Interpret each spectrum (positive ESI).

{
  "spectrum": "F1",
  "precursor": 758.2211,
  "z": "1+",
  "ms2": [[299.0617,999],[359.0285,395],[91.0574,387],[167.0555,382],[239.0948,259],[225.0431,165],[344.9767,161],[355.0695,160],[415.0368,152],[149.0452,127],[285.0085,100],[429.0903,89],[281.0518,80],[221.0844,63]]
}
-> Reads as siloxane background ion. (p = 0.95). Retention 12.3 min.

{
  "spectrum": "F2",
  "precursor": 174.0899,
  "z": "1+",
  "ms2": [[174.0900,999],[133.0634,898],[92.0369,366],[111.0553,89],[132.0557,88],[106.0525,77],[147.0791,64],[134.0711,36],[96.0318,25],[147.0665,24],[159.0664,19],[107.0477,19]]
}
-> Low-mass fragments fit 132.0557 C7H6N3+. Formula: undetermined. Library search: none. Retention 12.1 min.

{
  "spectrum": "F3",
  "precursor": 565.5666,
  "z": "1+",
  "ms2": [[310.3105,999,"C20H40NO+"],[282.2792,929,"C18H36NO+"],[281.2953,249,"C18H37N2+"],[309.3265,240,"C20H41N2+"],[299.3060,201,"C18H39N2O+"],[327.3362,173,"C20H43N2O+"],[415.8655,23]]
}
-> Likely N-[2-(hexadecanoylamino)ethyl]octadecanamide, CCCCCCCCCCCCCCCCCC(=O)NCCNC(=O)CCCCCCCCCCCCCCC or a close isomer (C36H72N2O2, [M+H]+). Likely class: Fatty Acyls. (p = 0.73). Retention 12.8 min.
Chance of each structure for C36H72N2O2 [M+H]+: N-[2-(hexadecanoylamino)ethyl]octadecanamide, CCCCCCCCCCCCCCCCCC(=O)NCCNC(=O)CCCCCCCCCCCCCCC: 73%; not listed: 27%

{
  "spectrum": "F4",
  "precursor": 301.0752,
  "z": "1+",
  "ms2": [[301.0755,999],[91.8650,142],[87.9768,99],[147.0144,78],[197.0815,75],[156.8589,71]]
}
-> Tentative composition C14H13N4O2S+. This scan alone may not settle the call. Retention 12.3 min.

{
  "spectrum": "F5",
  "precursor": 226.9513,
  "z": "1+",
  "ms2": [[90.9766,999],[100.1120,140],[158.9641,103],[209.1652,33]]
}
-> Reads as inorganic or metal-containing ion. (p = 0.80). Retention 12.2 min.

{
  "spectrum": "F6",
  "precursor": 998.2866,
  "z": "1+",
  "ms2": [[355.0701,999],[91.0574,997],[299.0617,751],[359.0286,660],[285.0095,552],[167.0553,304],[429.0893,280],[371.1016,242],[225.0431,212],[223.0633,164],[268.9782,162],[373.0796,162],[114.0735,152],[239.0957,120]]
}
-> Reads as siloxane background ion. (p = 0.95). Retention 12.2 min.

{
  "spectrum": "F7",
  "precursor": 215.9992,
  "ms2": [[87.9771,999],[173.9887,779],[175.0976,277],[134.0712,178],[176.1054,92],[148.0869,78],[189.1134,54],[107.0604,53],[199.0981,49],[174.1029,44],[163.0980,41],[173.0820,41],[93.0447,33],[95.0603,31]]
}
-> Mass differences fit C2H2O to 173.9887. Formula: undetermined. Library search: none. Retention 12.3 min.

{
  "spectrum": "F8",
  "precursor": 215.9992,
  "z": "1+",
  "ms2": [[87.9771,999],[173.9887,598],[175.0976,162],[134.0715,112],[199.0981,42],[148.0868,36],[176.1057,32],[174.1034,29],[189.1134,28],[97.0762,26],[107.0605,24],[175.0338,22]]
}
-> Mass differences fit C2H2O to 173.9887. Formula: undetermined. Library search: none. Retention 12.6 min.

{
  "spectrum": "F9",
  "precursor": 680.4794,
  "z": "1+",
  "ms2": [[495.2659,999,"C30H40O4P+"],[439.2031,539,"C26H32O4P+"],[551.3282,529,"C34H48O4P+"],[607.3911,512,"C38H56O4P+ loss of C4H11N"],[383.1407,329,"C22H24O4P+"],[663.4537,278,"C42H64O4P+ loss of NH3"],[327.0780,139,"C18H16O4P+"]]
}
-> Likely Tris(2,4-di-tert-butylphenyl)phosphate, CC(C)(C)c1ccc(OP(=O)(Oc2ccc(C(C)(C)C)cc2C(C)(C)C)Oc2ccc(C(C)(C)C)cc2C(C)(C)C)c(C(C)(C)C)c1 (C42H63O4P, [M+NH4]+). Likely class: Organic phosphoric acids and derivatives. (p = 0.84). Retention 13.0 min.
Chance of each structure for C42H63O4P [M+NH4]+: Tris(2,4-di-tert-butylphenyl)phosphate, CC(C)(C)c1ccc(OP(=O)(Oc2ccc(C(C)(C)C)cc2C(C)(C)C)Oc2ccc(C(C)(C)C)cc2C(C)(C)C)c(C(C)(C)C)c1: 84%; not listed: 16%

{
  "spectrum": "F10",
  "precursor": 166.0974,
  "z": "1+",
  "ms2": [[124.0870,999,"C6H10N3+ loss of C2H2O"],[166.0972,516,"precursor"],[125.0822,336],[125.0711,141,"C6H9N2O+ loss of C2H3N"],[83.0605,116,"C4H7N2+ loss of C4H5NO"],[149.0823,73],[125.0906,66],[148.0868,63,"C8H10N3+ loss of H2O"],[107.0603,54,"C6H7N2+ loss of C2H5NO"],[149.0708,37],[84.0447,33],[123.0915,32],[149.0909,29],[84.0638,25]]
}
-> Likely formula C8H11N3O ([M+H]+, ion C8H12N3O+). (p = 0.89). Retention 12.2 min.
Chance of each structure for C8H11N3O [M+H]+: N-(2,5-dimethylpyrimidin-4-yl)acetamide, CC(=O)Nc1nc(C)ncc1C (in silico): 9%; CC(=O)Nc1cnc(C)nc1C (in silico): 4%; CC(=O)Nc1nc(C)cnc1C (in silico): 4%; not listed: 83%

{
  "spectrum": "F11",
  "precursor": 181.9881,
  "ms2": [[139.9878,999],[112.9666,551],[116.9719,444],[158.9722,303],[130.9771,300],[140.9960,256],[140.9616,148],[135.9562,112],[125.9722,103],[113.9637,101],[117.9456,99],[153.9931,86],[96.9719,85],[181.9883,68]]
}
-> Reads as inorganic or metal-containing ion. (p = 0.80). Retention 13.1 min.

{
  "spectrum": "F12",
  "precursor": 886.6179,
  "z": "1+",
  "ms2": [[886.6193,999,"precursor"],[104.1071,156,"C5H14NO+"],[91.0543,138,"C7H7+"],[79.0543,79,"C6H7+"],[105.0698,62,"C8H9+"],[192.1229,59,"C8H18NO4+"],[81.0700,58,"C6H9+"],[219.2215,46],[558.3761,46],[625.5201,42,"C41H69O4+"],[131.0856,40,"C10H11+"],[95.0853,39,"C7H11+"],[321.2855,37],[145.1025,36]]
}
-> Tentative composition C55H84NO8+. Retention 13.0 min.

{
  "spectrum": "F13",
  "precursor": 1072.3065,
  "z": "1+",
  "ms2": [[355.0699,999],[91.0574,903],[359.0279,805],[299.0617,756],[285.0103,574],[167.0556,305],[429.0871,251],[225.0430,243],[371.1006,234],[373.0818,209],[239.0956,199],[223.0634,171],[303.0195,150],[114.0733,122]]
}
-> Reads as siloxane background ion. (p = 0.95). Retention 13.0 min.

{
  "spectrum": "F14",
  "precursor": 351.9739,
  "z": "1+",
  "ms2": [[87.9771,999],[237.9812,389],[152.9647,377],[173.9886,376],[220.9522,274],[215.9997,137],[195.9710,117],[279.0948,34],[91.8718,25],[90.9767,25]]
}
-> Reads as inorganic or metal-containing ion. (p = 0.80). Retention 12.5 min.

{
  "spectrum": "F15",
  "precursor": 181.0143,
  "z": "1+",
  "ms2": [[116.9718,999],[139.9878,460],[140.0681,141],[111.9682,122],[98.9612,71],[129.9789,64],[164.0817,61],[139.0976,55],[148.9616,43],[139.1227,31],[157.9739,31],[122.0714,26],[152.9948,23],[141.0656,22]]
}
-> Reads as inorganic or metal-containing ion. (p = 0.80). Retention 13.1 min.

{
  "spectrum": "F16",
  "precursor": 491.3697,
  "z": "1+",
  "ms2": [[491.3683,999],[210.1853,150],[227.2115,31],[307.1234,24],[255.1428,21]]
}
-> Composition C28H52NaO5+; not identified further. Another ion of the same compound would help confirm this. Retention 12.0 min.

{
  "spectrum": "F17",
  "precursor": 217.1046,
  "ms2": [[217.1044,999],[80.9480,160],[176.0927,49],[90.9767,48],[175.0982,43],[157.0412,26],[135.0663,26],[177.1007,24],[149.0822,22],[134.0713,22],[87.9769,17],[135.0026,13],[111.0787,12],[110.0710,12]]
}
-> Low-mass fragments fit 149.0822 C7H9N4+, 135.0663 C6H7N4+, 134.0713 C7H8N3+, 110.0710 C5H8N3+. Formula: undetermined. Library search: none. Retention 12.6 min.

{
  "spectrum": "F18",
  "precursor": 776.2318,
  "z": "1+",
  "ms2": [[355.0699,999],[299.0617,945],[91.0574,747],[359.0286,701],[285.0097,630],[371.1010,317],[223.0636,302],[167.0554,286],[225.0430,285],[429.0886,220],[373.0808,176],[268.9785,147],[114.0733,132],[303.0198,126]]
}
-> Reads as siloxane background ion. (p = 0.95). Retention 12.6 min.

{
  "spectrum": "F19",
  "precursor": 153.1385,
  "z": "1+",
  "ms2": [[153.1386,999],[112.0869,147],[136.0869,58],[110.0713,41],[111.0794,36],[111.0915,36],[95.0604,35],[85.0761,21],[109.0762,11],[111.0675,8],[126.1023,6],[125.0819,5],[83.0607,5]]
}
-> Tentative composition C9H17N2+. This spectrum alone may not be enough to confirm it. Retention 12.5 min.

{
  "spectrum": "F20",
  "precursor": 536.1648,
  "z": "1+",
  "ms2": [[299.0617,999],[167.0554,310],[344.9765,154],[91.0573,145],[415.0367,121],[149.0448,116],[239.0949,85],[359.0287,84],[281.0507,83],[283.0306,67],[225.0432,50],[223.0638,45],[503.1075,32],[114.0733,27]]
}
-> Reads as siloxane background ion. (p = 0.95). Retention 12.0 min.

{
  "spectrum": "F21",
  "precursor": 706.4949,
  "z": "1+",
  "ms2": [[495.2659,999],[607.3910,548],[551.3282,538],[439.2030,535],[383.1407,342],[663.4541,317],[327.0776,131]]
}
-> Candidate ion formulas, none certain: C44H69NO4P+ (score 0.09, explains 100%). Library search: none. Retention 13.0 min.

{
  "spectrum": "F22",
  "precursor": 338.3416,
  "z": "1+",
  "ms2": [[338.3416,999,"precursor"],[97.1012,718,"C7H13+"],[83.0856,676,"C6H11+"],[95.0855,441,"C7H11+"],[321.3152,428,"C22H41O+ loss of NH3"],[81.0700,394,"C6H9+"],[135.1168,384,"C10H15+"],[303.3047,333,"C22H39+ loss of H2O + NH3"],[111.1168,327,"C8H15+"],[109.1012,313,"C8H13+"],[149.1324,265,"C11H17+"],[121.1011,257,"C9H13+"],[107.0855,242,"C8H11+"],[111.0805,214,"C7H11O+"]]
}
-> Likely formula C22H43NO ([M+H]+, ion C22H44NO+). (p = 0.98). Retention 12.4 min.

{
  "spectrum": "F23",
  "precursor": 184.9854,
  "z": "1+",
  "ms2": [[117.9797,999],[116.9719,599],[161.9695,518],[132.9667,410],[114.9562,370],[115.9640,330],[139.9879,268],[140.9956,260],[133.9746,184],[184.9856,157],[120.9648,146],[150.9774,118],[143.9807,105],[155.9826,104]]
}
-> Reads as inorganic or metal-containing ion. (p = 0.80). Retention 13.1 min.

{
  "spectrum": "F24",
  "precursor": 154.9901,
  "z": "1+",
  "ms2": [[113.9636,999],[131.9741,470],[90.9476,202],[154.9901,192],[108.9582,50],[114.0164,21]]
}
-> Reads as inorganic or metal-containing ion. (p = 0.80). Retention 13.1 min.

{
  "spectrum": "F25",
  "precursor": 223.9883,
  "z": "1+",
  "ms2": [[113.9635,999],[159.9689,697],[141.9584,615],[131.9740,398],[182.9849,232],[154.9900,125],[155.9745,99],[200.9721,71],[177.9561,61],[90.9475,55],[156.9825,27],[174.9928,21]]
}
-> Reads as inorganic or metal-containing ion. (p = 0.80). Retention 13.1 min.

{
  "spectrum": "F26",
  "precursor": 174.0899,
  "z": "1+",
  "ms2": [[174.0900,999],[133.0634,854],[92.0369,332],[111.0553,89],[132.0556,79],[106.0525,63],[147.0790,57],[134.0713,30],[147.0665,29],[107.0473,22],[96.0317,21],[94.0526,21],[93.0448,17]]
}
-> Low-mass fragments fit 132.0556 C7H6N3+. Formula: undetermined. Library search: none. Retention 12.6 min.

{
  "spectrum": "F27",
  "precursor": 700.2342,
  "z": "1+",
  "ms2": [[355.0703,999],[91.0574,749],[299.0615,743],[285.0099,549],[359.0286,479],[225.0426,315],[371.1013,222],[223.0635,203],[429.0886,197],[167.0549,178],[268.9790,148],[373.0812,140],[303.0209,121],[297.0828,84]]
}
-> Reads as siloxane background ion. (p = 0.95). Retention 12.7 min.

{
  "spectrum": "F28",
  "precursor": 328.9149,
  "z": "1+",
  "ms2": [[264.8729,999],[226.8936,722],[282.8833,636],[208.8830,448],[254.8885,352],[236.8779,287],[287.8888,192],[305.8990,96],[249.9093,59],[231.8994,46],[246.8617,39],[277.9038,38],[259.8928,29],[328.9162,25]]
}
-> Reads as inorganic or metal-containing ion. (p = 0.80). Retention 13.1 min.

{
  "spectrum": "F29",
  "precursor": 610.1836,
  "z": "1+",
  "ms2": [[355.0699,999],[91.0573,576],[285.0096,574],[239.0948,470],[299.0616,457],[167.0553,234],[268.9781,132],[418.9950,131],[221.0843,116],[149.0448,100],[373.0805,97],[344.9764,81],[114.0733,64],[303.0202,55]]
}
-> Reads as siloxane background ion. (p = 0.95). Retention 12.0 min.

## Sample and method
Source given for the study: environmental samples
Acquired on: Q Exactive
Study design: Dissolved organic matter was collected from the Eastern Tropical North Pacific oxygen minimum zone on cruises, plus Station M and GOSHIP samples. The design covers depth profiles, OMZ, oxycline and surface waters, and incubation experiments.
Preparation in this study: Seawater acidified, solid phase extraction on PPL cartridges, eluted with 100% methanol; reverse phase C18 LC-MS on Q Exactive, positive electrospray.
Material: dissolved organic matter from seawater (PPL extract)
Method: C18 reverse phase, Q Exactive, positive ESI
Extract: solid phase extraction (PPL), methanol
Title: Lab ETNP 2017 and 2018
Keywords: DOM, marine metabolomes
MassIVE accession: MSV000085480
